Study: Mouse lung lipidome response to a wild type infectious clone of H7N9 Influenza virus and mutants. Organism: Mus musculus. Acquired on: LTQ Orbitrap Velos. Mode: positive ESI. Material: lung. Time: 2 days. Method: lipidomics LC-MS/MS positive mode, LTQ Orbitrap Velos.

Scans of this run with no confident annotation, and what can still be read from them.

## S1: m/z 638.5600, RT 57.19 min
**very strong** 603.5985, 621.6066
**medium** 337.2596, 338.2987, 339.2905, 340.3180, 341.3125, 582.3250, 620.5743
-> Reads as inorganic or metal-containing ion. This scan alone may not settle the call. (p = 0.78)

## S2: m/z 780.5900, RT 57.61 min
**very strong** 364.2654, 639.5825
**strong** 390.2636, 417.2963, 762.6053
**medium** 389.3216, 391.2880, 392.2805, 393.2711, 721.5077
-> Composition C45H83NO7P+; not identified further. This scan alone may not settle the call.

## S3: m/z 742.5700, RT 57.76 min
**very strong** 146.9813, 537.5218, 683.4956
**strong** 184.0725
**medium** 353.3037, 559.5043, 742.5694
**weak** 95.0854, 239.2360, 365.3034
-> Tentative composition C40H82NNaO7P+. Class: Glycerophospholipids. (p = 0.71).
Peak assignments: 742.5694 = C40H82NNaO7P+ precursor; 683.4956 = C37H73NaO7P+; 537.5218 = C35H69O3+; 353.3037 = C22H41O3+; 239.2360 = C16H31O+; 146.9813 = C2H5NaO4P+; 95.0854 = C7H11+

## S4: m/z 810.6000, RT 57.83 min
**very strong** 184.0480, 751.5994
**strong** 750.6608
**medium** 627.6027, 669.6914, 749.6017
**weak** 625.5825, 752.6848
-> Tentative composition C46H85NO8P+. This scan alone may not settle the call. (p = 0.74).
Peak assignments: 751.5994 = C45H84O6P+; 627.6027 = C43H79O2+

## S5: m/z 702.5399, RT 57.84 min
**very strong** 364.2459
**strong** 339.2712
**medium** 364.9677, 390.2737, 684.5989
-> Tentative composition C39H77NO7P+. This scan alone may not settle the call. (p = 0.70).
Peak assignments: 390.2737 = C20H41NO4P+; 364.2459 = C21H34NO4+

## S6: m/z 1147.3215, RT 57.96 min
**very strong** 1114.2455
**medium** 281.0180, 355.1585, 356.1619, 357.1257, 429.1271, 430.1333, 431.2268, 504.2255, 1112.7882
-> Tentative composition C54H60NaO26+. Much of the strong signal is not assigned to this ion.

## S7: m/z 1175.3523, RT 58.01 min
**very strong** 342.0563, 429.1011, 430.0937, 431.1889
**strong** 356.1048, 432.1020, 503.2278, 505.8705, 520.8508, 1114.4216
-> Tentative composition C56H64NaO26+. (p = 0.52).
Peak assignments: 503.2278 = C27H35O9+; 356.1048 = C23H16O4+•

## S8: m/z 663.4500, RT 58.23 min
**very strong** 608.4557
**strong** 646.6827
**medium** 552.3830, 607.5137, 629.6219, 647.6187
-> Composition C42H64O4P+; not identified further. This scan alone may not settle the call. Much of the strong signal is not assigned to this ion.

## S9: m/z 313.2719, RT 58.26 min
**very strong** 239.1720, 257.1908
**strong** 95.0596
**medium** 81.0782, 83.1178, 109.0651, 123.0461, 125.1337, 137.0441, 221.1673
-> Tentative composition C19H37O3+. This scan alone may not settle the call. Much of the strong signal is not assigned to this ion.

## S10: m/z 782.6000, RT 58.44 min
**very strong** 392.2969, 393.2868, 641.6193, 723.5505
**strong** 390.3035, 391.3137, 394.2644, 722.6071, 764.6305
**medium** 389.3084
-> Tentative composition C45H85NO7P+. (p = 0.57).
Peak assignments: 723.5505 = C42H78NO6P+•; 641.6193 = C44H81O2+; 393.2868 = C23H39NO4+•; 389.3084 = C28H39N+•

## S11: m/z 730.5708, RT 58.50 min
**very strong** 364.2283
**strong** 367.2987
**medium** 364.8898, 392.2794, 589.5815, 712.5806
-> Tentative composition C41H81NO7P+. This scan alone may not settle the call.

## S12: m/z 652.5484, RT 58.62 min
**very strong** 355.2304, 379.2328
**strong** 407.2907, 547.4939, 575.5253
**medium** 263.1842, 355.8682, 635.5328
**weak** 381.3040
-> Tentative composition C39H74NO6+. This scan alone may not settle the call.

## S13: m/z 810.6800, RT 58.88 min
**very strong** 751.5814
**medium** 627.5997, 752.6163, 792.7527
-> Tentative composition C48H92NO8+. This scan alone may not settle the call. Much of the strong signal is not assigned to this ion.

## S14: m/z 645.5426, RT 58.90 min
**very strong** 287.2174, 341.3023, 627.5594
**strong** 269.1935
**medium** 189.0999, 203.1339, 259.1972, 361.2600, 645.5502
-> Tentative composition C41H73O5+.

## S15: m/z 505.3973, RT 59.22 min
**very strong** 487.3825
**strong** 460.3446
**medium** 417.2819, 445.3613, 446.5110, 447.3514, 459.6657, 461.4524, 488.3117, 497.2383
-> Tentative composition C30H53N2O4+.

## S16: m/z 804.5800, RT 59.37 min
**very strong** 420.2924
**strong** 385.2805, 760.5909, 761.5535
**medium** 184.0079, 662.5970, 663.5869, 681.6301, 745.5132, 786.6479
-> A weak lead: Hex2Cer 31:0;O2, C43H83NO13, [M+H-H2O]+. (p = 0.56).
Peak assignments: 760.5909 = C42H82NO10+; 663.5869 = C42H79O5+; 420.2924 = C21H42NO7+; 184.0079 = C3H6NO8+

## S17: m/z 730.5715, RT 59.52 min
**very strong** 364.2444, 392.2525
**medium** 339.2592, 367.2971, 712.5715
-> Composition C41H81NO7P+; not identified further. This scan alone may not settle the call.

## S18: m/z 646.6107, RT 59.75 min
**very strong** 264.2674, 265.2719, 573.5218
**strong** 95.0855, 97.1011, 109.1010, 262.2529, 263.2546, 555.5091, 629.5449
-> A weak lead: Cer 42:3;O2, C42H79NO3, [M+H]+. (p = 0.59).
Peak assignments: 573.5218 = C38H69O3+; 264.2674 = C18H34N+; 262.2529 = C18H32N+; 109.1010 = C8H13+; 97.1011 = C7H13+; 95.0855 = C7H11+

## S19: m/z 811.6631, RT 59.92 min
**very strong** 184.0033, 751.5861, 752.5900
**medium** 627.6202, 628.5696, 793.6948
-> A weak lead: SM 42:3;O2, C47H91N2O6P, [M+H]+. This scan alone may not settle the call. (p = 0.68).
Peak assignments: 752.5900 = C44H83NO6P+; 751.5861 = C44H82NO6P+•

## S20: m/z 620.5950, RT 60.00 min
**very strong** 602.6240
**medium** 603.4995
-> Reads as inorganic or metal-containing ion. (p = 0.80)

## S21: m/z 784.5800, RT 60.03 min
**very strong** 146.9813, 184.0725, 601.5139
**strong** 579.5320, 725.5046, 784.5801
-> Tentative composition C42H84NNaO8P+. Class: Glycerophospholipids. (p = 0.63).
Peak assignments: 784.5801 = C42H84NNaO8P+ precursor; 725.5046 = C39H75NaO8P+; 601.5139 = C37H70NaO4+; 146.9813 = C2H5NaO4P+

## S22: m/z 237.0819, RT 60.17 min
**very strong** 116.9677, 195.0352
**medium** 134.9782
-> Reads as calcium adduct ion (CaC8H21O3S+). (p = 0.93)

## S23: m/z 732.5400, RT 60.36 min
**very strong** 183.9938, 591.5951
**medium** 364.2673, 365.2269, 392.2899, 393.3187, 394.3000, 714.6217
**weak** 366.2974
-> Tentative formulas, best first: C40H80NO6P2+ (70% of fragment height). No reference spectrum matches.

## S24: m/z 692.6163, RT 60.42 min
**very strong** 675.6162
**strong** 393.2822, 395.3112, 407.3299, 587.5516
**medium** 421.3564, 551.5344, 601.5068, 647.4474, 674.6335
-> Tentative composition C43H82NO5+.

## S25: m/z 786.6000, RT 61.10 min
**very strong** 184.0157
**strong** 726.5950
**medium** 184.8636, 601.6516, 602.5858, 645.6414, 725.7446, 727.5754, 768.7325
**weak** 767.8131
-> Tentative composition C44H85NO8P+. This scan alone may not settle the call. (p = 0.54).
Peak assignments: 602.5858 = C40H76NO2+; 184.0157 = C7H7NO3P+

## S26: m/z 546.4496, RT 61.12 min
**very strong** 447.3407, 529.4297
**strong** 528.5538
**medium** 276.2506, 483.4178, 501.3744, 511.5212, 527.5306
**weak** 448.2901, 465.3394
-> Tentative composition C34H60NO4+.

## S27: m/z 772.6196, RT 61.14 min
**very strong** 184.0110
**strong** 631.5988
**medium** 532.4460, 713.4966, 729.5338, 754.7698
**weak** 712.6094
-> Tentative composition C44H87NO7P+. Much of the strong signal is not assigned to this ion.

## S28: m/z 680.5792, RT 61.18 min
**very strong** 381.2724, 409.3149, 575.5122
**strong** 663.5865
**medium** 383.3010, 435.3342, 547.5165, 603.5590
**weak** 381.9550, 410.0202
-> Composition C41H78NO6+; not identified further. This scan alone may not settle the call.

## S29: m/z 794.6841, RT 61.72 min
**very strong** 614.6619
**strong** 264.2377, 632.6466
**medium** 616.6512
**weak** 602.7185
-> Composition C48H92NO7+; not identified further. This scan alone may not settle the call.

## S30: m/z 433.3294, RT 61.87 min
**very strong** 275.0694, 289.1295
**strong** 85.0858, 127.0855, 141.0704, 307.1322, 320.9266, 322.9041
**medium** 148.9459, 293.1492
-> Tentative composition C27H45O4+. The call may need more than this one scan. Much of the strong signal is not assigned to this ion.

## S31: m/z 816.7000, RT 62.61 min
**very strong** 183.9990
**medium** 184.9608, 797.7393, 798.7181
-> Tentative composition C47H96N2O6P+. The selected precursor is its M+1 isotope peak.

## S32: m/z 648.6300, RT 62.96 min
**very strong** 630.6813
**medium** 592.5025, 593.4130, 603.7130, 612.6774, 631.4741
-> Reads as inorganic or metal-containing ion. (p = 0.65)

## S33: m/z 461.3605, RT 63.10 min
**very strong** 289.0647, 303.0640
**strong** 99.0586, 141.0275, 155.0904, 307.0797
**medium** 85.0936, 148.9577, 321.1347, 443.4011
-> Composition C29H49O4+; not identified further. This scan alone may not settle the call. Much of the strong signal is not assigned to this ion.

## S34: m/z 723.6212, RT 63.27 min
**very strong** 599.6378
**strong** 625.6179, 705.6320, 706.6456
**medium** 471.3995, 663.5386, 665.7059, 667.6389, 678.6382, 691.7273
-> Tentative composition C43H83N2O6+. This ion alone may not settle the call.
